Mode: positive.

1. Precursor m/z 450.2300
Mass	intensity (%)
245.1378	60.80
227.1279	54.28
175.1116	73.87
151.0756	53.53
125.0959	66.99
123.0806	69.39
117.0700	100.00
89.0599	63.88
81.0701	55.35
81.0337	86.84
Ranked ion formulas (unconfirmed): C24H36NO5S+, score 0.64. Under C24H36NO5S+: main product ions: 117.0700 C9H9+, 81.0337 C5H5O+. tR 162 s.

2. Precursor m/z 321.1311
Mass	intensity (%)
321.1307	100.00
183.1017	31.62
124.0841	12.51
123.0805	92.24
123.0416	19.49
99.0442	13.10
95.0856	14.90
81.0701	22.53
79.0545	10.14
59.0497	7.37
Ion C15H22NaO6+, likely [M+Na]+ of C15H22O6; structure open. tR 159 s.

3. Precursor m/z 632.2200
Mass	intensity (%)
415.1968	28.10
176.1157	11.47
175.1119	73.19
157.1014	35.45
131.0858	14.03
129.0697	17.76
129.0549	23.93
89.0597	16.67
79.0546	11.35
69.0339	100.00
Fragments with one fitting formula: 157.1014 C12H13+, 129.0697 C10H9+, 129.0549 C6H9O3+, 89.0597 C4H9O2+, 69.0339 C4H5O+. Commonly read as 89.0597 (polyethylene glycol unit), though other structures fit. Ranked ion formulas (unconfirmed): C27H38NO16+, score 0.77. Top candidate: [M+NH4]+ of C27H34O16. tR 162 s.

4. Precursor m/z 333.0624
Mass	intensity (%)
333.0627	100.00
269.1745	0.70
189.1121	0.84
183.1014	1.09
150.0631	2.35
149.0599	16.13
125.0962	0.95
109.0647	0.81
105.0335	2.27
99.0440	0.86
[M+Na]+ of C12H14N4O4S; best candidate, uncertain: Sulfadimethoxine, COc1cc(NS(=O)(=O)c2ccc(N)cc2)nc(OC)n1. Class: Benzene and substituted derivatives. Another ion of the same compound would help confirm this. tR 156 s.

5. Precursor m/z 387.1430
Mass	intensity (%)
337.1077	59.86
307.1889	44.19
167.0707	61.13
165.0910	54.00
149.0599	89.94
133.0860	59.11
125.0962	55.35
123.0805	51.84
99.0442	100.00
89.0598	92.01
Fragments: 337.1077 C20H17O5+, 167.0707 C9H11O3+, 149.0599 C9H9O2+, 133.0860 C6H13O3+, 99.0442 C5H7O2+, 89.0598 C4H9O2+. Ion C21H23O7+, likely [M+H]+ of C21H22O7; structure open. tR 163 s.

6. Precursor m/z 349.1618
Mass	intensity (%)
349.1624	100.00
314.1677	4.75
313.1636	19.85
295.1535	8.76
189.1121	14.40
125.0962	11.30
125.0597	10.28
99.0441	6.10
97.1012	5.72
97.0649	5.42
Assigned ions: 189.1121 C9H17O4+, 125.0962 C8H13O+, 125.0597 C7H9O2+. Ion C17H26NaO6+, likely [M+Na]+ of C17H26O6; structure open. tR 159 s.

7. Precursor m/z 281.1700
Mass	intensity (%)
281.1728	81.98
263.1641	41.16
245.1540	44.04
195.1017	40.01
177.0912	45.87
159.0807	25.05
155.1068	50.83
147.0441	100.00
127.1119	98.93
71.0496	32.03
Fragments with one fitting formula: 127.1119 C8H15O+, 71.0496 C4H7O+. tR 166 s.

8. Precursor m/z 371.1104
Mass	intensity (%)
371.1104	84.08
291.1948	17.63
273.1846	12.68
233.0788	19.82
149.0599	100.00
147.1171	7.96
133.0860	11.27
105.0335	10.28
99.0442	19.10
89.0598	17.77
Ion C18H20NaO7+, likely [M+Na]+ of C18H20O7; structure open. tR 158 s.

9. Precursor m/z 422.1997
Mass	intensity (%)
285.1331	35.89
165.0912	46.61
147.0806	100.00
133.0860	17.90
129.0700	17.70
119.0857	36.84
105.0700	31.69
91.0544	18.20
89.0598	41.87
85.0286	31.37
Fragments with one fitting formula: 119.0857 C9H11+, 105.0700 C8H9+, 91.0544 C7H7+, 89.0598 C4H9O2+, 85.0286 C4H5O2+. Commonly read as 91.0544 (benzyl or tropylium), 89.0598 (polyethylene glycol unit), though other structures fit. Ranked ion formulas (unconfirmed): C16H33NNaO10+, score 0.11. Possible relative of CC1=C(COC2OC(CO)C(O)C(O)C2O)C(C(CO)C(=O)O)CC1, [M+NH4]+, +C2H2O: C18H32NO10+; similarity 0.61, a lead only. tR 163 s.

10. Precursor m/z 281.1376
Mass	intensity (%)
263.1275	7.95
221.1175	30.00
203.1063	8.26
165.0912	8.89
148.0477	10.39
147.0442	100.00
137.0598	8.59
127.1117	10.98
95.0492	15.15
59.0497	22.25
Losses from the precursor: C2H4O2 to 221.1175. Main product ions: 221.1175 C13H17O3+, 147.0442 C9H7O2+, 59.0497 C3H7O+. Ion C15H21O5+, likely [M+H]+ of C15H20O5; structure open. tR 164 s.
Chance of each structure for C15H20O5 [M+H]+: Phaseic acid, CC(C=CC1(O)C2(C)COC1(C)CC(=O)C2)=CC(=O)O, p=0.31; other, p=0.69

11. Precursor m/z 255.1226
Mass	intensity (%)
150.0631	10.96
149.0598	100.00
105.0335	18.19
Main product ions: 149.0598 C9H9O2+, 105.0335 C7H5O+. [M+H]+ of C13H18O5, probably 2-[2-(2-hydroxyethoxy)ethoxy]ethyl benzoate, O=C(OCCOCCOCCO)c1ccccc1. tR 154 s.
Chance of each structure for C13H18O5 [M+H]+: 2-[2-(2-hydroxyethoxy)ethoxy]ethyl benzoate, O=C(OCCOCCOCCO)c1ccccc1, p=0.79; other, p=0.21

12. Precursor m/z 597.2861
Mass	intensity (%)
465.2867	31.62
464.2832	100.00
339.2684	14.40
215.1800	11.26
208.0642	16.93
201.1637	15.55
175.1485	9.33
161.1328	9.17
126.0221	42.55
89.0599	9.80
Ion formula C26H49N2O9S2+; adduct and structure open. tR 164 s.

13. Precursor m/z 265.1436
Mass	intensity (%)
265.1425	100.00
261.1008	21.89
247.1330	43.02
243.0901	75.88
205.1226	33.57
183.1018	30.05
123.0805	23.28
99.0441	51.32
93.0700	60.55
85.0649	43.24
Losses from the precursor: H2O to 247.1330, C2H4O2 to 205.1226. Ion formula C15H21O4+; adduct and structure open. tR 158 s.

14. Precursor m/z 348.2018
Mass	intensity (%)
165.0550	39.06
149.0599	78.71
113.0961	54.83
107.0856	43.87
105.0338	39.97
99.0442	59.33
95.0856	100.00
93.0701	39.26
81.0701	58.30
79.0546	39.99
Tentative composition C16H30NO7+. tR 155 s.

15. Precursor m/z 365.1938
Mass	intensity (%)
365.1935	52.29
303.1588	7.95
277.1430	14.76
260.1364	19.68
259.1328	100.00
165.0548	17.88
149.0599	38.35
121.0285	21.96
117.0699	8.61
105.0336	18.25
Fragments with one fitting formula: 117.0699 C9H9+. Ranked ion formulas (unconfirmed): C18H30NaO6+, score 0.12. tR 167 s.

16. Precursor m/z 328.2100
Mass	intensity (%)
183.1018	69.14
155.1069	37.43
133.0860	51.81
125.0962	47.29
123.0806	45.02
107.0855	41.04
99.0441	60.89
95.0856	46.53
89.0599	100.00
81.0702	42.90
Tentative composition C17H30NO5+. A better scan would help confirm this. tR 154 s.

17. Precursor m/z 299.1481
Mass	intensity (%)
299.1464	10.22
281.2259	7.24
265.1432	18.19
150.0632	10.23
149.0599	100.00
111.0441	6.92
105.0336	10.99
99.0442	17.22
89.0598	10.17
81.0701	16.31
Ion C15H23O6+, likely [M+H]+ of C15H22O6; structure open. tR 159 s.
Chance of each structure for C15H22O6 [M+H]+: 2-[2-[2-(2-hydroxyethoxy)ethoxy]ethoxy]ethyl benzoate, O=C(OCCOCCOCCOCCO)c1ccccc1, p=0.49; O=C(c1ccccc1)C(O)COCCOCCOCCO, p=0.04; other, p=0.47

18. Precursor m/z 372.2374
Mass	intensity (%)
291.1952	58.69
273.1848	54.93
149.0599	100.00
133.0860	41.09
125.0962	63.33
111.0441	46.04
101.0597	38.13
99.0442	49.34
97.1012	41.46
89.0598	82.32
Ion C19H34NO6+, likely [M+NH4]+ of C19H30O6; structure open. A better scan would help confirm this. tR 160 s.

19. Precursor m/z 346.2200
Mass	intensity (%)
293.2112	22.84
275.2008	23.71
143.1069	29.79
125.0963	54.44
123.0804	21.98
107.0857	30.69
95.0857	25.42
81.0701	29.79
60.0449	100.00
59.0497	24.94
Fragments with one fitting formula: 143.1069 C8H15O2+, 125.0963 C8H13O+, 107.0857 C8H11+, 81.0701 C6H9+, 60.0449 C2H6NO+. tR 152 s.

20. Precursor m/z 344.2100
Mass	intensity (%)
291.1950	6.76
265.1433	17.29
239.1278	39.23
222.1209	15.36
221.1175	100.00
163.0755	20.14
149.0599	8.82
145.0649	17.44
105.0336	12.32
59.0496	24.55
Fragments with one fitting formula: 59.0496 C3H7O+. tR 158 s.

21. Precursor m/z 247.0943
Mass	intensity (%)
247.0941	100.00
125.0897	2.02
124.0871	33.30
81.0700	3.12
Tentative composition C12H16NaO4+. A better scan would help confirm this. tR 166 s.

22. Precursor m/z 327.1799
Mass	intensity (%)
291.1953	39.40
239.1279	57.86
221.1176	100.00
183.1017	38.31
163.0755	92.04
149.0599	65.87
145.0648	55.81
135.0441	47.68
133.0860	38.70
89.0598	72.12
Assigned ions: 239.1279 C13H19O4+, 221.1176 C13H17O3+, 163.0755 C10H11O2+, 149.0599 C9H9O2+, 145.0648 C10H9O+, 89.0598 C4H9O2+. Ion C17H27O6+, likely [M+H]+ of C17H26O6; structure open. tR 161 s.

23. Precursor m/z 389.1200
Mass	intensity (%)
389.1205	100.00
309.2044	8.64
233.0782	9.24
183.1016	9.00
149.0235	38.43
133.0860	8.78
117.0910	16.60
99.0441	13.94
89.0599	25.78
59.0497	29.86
Tentative composition C18H22NaO8+. Another ion of the same compound would help confirm this. tR 153 s.

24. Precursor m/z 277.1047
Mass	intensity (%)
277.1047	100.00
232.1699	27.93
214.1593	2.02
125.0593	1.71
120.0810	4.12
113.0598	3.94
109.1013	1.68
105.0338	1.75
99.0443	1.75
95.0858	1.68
Fragments with one fitting formula: 120.0810 C8H10N+, 113.0598 C6H9O2+, 109.1013 C8H13+, 99.0443 C5H7O2+, 95.0858 C7H11+. tR 151 s.

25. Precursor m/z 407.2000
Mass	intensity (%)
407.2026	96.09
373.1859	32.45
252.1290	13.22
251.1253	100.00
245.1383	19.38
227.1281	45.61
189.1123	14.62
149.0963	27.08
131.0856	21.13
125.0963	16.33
Fragments with one fitting formula: 149.0963 C10H13O+, 131.0856 C10H11+, 125.0963 C8H13O+. tR 161 s.

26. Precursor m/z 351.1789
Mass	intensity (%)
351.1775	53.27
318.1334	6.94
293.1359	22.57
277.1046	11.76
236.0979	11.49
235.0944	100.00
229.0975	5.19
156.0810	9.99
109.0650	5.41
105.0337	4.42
Ion C17H28NaO6+, likely [M+Na]+ of C17H28O6; structure open. tR 151 s.

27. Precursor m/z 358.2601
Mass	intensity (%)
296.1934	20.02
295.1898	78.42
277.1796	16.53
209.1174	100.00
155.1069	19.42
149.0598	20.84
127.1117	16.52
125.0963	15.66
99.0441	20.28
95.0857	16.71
Ion C19H36NO5+, likely [M+NH4]+ of C19H32O5; structure open. A better scan would help confirm this. tR 166 s.

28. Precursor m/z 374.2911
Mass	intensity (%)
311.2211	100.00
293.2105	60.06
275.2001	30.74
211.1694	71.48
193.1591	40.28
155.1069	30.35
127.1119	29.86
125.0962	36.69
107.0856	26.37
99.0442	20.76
Ion C20H40NO5+, likely [M+NH4]+ of C20H36O5; structure open. A better scan would help confirm this. tR 165 s.

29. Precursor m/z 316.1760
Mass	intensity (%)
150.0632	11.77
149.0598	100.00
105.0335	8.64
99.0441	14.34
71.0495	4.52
[M+NH4]+ of C15H22O6, probably 2-[2-[2-(2-hydroxyethoxy)ethoxy]ethoxy]ethyl benzoate, O=C(OCCOCCOCCOCCO)c1ccccc1. tR 159 s.
Chance of each structure for C15H22O6 [M+NH4]+: 2-[2-[2-(2-hydroxyethoxy)ethoxy]ethoxy]ethyl benzoate, O=C(OCCOCCOCCOCCO)c1ccccc1, p=0.74; other, p=0.26

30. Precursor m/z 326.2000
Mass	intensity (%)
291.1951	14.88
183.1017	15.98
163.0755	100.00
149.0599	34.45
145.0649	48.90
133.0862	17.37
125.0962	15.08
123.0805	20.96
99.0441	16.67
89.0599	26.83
Fragments with one fitting formula: 133.0862 C6H13O3+, 125.0962 C8H13O+, 123.0805 C8H11O+, 99.0441 C5H7O2+, 89.0599 C4H9O2+. Commonly read as 133.0862 (polyethylene glycol unit), 89.0599 (polyethylene glycol unit), though other structures fit. Ranked ion formulas (unconfirmed): C14H32NO5S+, score 0.14. tR 165 s.

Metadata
Organism: Homo sapiens
Mass spectrometer: Q Exactive
Study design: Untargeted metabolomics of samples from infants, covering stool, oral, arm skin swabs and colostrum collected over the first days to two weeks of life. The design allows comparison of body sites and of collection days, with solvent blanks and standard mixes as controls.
Time: day 6
Material: feces
Method: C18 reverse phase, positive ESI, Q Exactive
Extract: ethanol-water (9:1)
